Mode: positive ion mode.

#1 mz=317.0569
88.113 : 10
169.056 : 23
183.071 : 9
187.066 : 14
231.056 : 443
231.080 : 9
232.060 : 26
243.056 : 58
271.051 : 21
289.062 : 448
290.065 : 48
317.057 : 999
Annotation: Formula candidates: C10H13N4O6S+, score 0.08. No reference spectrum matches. It comes off at 1.5 min.

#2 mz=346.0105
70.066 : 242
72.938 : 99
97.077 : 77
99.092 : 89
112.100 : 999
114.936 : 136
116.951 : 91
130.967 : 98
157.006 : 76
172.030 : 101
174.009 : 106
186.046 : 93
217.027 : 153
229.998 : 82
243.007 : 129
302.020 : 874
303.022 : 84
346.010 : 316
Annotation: Small ions: 99.092 C5H11N2+, 97.077 C5H9N2+, 70.066 C4H8N+. Possible markers: 70.066 (proline immonium). No formula scored well. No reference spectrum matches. It comes off at 1.5 min.

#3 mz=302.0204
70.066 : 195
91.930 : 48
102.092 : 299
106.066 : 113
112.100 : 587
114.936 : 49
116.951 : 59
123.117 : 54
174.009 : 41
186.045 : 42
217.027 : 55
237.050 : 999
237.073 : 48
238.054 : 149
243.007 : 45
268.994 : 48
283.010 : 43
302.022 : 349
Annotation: Small ions: 70.066 C4H8N+. Possible markers: 70.066 (proline immonium). No formula scored well. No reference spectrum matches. It comes off at 1.5 min.

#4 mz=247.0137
71.050 : 76 "C4H7O+"
82.990 : 232 "H4O3P+"
83.050 : 211 "C5H7O+"
84.960 : 43
101.060 : 23
117.010 : 301
124.087 : 27
135.021 : 70 "C4H8O3P+"
147.021 : 104 "C5H8O3P+"
165.031 : 390 "C5H10O4P+"
183.042 : 999
184.046 : 45
229.003 : 571 "C5H11O6P2+"
230.007 : 22
247.013 : 201 "C5H13O7P2+ precursor"
Annotation: Ion C5H13O7P2+, likely [M+H]+ of C5H12O7P2; structure open. It comes off at 1.5 min.

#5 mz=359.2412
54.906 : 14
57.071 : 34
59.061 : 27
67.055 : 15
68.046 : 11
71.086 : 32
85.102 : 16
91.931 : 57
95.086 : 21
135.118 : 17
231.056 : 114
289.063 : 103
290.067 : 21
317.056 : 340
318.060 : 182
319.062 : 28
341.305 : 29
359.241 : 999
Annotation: The ion is C17H36NaO6+. This ion alone may not settle the call. It comes off at 1.5 min.

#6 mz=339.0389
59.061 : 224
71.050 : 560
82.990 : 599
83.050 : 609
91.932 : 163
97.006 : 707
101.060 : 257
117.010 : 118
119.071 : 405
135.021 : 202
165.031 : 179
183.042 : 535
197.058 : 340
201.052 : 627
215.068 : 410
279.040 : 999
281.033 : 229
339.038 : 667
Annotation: Small ions: 119.071 C5H11O3+, 59.061 C2H7N2+. No formula scored well. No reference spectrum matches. It comes off at 1.5 min.

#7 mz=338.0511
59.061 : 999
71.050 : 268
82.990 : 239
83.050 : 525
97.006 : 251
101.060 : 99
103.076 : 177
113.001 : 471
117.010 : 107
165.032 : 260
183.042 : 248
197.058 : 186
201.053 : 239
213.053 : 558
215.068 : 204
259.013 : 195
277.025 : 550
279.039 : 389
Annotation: Likely metal adduct ion. It comes off at 1.5 min.

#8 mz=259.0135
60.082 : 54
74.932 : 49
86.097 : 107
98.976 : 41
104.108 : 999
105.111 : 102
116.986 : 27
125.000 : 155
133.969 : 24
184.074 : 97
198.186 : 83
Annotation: No formula scored well. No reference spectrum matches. It comes off at 1.6 min.

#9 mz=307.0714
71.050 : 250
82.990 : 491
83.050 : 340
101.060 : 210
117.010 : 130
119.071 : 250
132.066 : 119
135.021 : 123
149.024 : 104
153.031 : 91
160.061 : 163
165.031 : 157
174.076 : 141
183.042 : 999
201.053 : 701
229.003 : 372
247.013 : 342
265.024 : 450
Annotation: Small ions: 132.066 C5H10NO3+, 119.071 C5H11O3+. No formula scored well. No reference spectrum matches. It comes off at 1.6 min.

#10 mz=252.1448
60.082 : 32
73.029 : 28
86.097 : 32
102.128 : 37
104.108 : 999 "C5H14NO+"
105.111 : 31
116.144 : 191 "C7H18N+"
132.102 : 164 "C6H14NO2+"
252.144 : 764 "C10H22NO6+ precursor"
Annotation: Ion C10H22NO6+, likely [M]+ of C10H22NO6; structure open. It comes off at 1.6 min.
Ranked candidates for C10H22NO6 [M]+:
  C[N+](C)(C)CCOC(=O)C(O)C(O)C(O)CO (in silico) (20%)
  not listed (80%)

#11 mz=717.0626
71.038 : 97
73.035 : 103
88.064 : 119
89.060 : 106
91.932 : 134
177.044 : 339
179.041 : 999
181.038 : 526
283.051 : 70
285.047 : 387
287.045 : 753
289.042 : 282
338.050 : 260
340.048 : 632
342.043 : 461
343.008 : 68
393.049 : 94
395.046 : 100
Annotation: Small ions: 89.060 C4H9O2+. No formula scored well. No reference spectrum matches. It comes off at 1.6 min.

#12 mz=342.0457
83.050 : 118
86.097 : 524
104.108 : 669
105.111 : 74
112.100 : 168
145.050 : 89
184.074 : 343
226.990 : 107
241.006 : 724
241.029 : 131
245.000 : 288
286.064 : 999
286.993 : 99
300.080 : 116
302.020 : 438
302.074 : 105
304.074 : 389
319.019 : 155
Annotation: Small ions: 104.108 C5H14NO+, 86.097 C5H12N+. Possible markers: 104.108 (choline). No formula scored well. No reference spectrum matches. It comes off at 1.6 min.

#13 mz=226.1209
60.082 : 97 "C3H10N+"
84.960 : 712
86.097 : 196 "C5H12N+"
88.113 : 204 "C5H14N+"
102.128 : 999 "C6H16N+"
102.971 : 86
103.132 : 100
124.007 : 72
125.000 : 142 "C2H6O4P+"
125.987 : 84
143.997 : 169
162.008 : 67
163.028 : 34
167.054 : 69
184.074 : 547
184.098 : 44
186.058 : 98
226.120 : 95 "C8H21NO4P+ precursor"
Annotation: Ion formula probably C8H21NO4P+. This spectrum alone may not be enough to confirm it. It comes off at 1.6 min.

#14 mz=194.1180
58.066 : 190 "C3H8N+"
74.061 : 41 "C3H8NO+"
84.045 : 55 "C4H6NO+"
89.060 : 46
90.056 : 68 "C3H8NO2+"
102.056 : 182 "C4H8NO2+"
107.050 : 44 "C7H7O+"
108.056 : 39
124.051 : 52
133.051 : 63
134.082 : 190
135.044 : 778 "C8H7O2+"
135.117 : 50 "C10H15+"
136.048 : 35
148.097 : 81
151.062 : 494
159.117 : 55
194.118 : 999 "C11H16NO2+ precursor"
Annotation: Ion C11H16NO2+, likely [M+H]+ of C11H15NO2; structure open. It comes off at 1.6 min.

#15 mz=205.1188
56.050 : 38
57.071 : 23
60.082 : 32
61.041 : 34
72.082 : 38
73.040 : 40 "C2H5N2O+"
84.045 : 42 "C4H6NO+"
85.029 : 219 "C4H5O2+"
86.033 : 24
114.056 : 39
116.071 : 45 "C5H10NO2+"
121.029 : 30
145.050 : 29
149.024 : 479
150.027 : 36
160.061 : 999 "C6H10NO4+"
161.064 : 46
205.118 : 196 "C8H17N2O4+ precursor"
Annotation: Ion formula probably C8H17N2O4+. This spectrum alone may not be enough to confirm it. It comes off at 1.6 min.

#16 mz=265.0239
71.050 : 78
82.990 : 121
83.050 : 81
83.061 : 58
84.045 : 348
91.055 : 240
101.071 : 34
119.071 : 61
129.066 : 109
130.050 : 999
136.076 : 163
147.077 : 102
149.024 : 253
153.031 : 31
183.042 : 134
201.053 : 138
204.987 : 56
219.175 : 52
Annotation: The ion is C5H15O8P2+. A better scan would help confirm this. Some main peaks are unassigned, so the spectrum may be mixed. It comes off at 1.6 min.

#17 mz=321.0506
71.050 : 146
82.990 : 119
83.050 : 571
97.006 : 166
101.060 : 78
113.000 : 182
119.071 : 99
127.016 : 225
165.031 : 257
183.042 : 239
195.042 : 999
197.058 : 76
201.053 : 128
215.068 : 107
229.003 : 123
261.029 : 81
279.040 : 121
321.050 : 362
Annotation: Losses from the precursor: C2H2O to 279.040. Small ions: 119.071 C5H11O3+. Formula candidates: C8H19O9P2+, score 0.34. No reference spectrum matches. It comes off at 1.6 min.

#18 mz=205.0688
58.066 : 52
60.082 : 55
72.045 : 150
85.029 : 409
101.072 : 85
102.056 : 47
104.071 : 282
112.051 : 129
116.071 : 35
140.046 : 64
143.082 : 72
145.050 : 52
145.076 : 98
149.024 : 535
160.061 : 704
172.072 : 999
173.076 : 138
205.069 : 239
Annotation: The ion is C6H14NaO6+. A better scan would help confirm this. It comes off at 1.6 min.

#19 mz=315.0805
62.061 : 46 "C2H8NO+"
81.071 : 91 "C6H9+"
84.082 : 49 "C5H10N+"
89.060 : 56 "C4H9O2+"
102.092 : 999 "C5H12NO+"
103.040 : 236 "C4H7O3+"
115.039 : 51 "C5H7O3+"
118.987 : 35
123.117 : 208
128.107 : 47 "C7H14NO+"
133.086 : 39
182.043 : 23
216.123 : 33
219.040 : 30
283.011 : 78
297.155 : 39
315.081 : 318 "C10H16N2NaO8+ precursor"
Annotation: Likely EDTA, O=C(O)CN(CCN(CC(=O)O)CC(=O)O)CC(=O)O (C10H16N2O8, [M+Na]+). Likely class: Carboxylic acids and derivatives. It comes off at 1.6 min.
Ranked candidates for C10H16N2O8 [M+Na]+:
  EDTA, O=C(O)CN(CCN(CC(=O)O)CC(=O)O)CC(=O)O (82%)
  not listed (18%)

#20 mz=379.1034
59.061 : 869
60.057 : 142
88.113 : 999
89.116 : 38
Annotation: Small ions: 88.113 C5H14N+, 59.061 C2H7N2+. Formula candidates: C19H15N4O5+, score 0.14. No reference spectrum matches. It comes off at 1.6 min.

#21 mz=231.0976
56.050 : 98 "C3H6N+"
75.045 : 359 "C3H7O2+"
85.029 : 155 "C4H5O2+"
86.024 : 99 "C3H4NO2+"
102.056 : 466 "C4H8NO2+"
113.035 : 189 "C4H5N2O2+"
116.071 : 415 "C5H10NO2+"
140.082 : 185
142.062 : 236
143.082 : 81 "C6H11N2O2+"
156.041 : 999
157.025 : 210 "C5H5N2O4+"
157.097 : 140 "C7H13N2O2+"
167.020 : 91
171.040 : 445 "C6H7N2O4+"
188.067 : 82
199.047 : 120 "C8H9NO5+•"
203.103 : 583 "C8H15N2O4+"
Annotation: Ion C9H15N2O5+, likely [M+H]+ of C9H14N2O5; structure open. Likely class: Carboxylic acids and derivatives. It comes off at 1.7 min.

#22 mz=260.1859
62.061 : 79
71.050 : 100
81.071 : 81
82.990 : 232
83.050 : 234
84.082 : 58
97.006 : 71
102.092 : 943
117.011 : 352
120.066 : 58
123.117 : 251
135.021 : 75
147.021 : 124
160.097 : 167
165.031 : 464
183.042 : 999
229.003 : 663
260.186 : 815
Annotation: Ion formula probably C13H26NO4+. Some main peaks are unassigned, so the spectrum may be mixed. It comes off at 1.7 min.

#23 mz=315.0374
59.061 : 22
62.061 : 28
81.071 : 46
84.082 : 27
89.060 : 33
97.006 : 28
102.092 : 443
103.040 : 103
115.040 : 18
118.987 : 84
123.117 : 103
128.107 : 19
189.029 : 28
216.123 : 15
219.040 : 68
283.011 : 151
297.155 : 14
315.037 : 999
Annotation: Ion formula probably C7H18NaO8P2+. It comes off at 1.7 min.

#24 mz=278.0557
71.050 : 95 "C4H7O+"
82.990 : 179 "H4O3P+"
83.050 : 161 "C5H7O+"
97.006 : 101 "CH6O3P+"
101.060 : 36
117.010 : 195
119.071 : 37
135.021 : 54 "C4H8O3P+"
147.021 : 69 "C5H8O3P+"
149.024 : 999
165.031 : 300 "C5H10O4P+"
183.042 : 890
184.046 : 39
201.051 : 51
229.003 : 634 "C5H11O6P2+"
237.050 : 49
261.029 : 625 "C6H15O7P2+"
262.032 : 40
Annotation: Ion formula probably C6H18NO7P2+. It comes off at 1.7 min.

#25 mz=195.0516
56.050 : 61
58.066 : 33
89.060 : 111
107.086 : 37
108.056 : 67 "C5H6N3+"
110.035 : 33
124.051 : 104 "C5H6N3O+"
133.051 : 130 "C6H5N4+"
135.044 : 58
135.080 : 23
136.043 : 57
151.062 : 999 "C6H7N4O+"
152.066 : 43
155.054 : 30
176.155 : 23
195.053 : 50 "C7H7N4O3+ precursor"
Annotation: Ion C7H7N4O3+, likely [M+H]+ of C7H6N4O3; structure open. Likely class: Imidazopyrimidines. It comes off at 1.7 min.
Ranked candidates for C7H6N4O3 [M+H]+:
  Cn1cnc2ncn(C(=O)O)c(=O)c21 (in silico) (12%)
  Cn1cnc2c(=O)n(C(=O)O)cnc21 (in silico) (4%)
  not listed (84%)

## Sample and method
Organism: Homo sapiens
MS platform: Q-Exactive
Preparation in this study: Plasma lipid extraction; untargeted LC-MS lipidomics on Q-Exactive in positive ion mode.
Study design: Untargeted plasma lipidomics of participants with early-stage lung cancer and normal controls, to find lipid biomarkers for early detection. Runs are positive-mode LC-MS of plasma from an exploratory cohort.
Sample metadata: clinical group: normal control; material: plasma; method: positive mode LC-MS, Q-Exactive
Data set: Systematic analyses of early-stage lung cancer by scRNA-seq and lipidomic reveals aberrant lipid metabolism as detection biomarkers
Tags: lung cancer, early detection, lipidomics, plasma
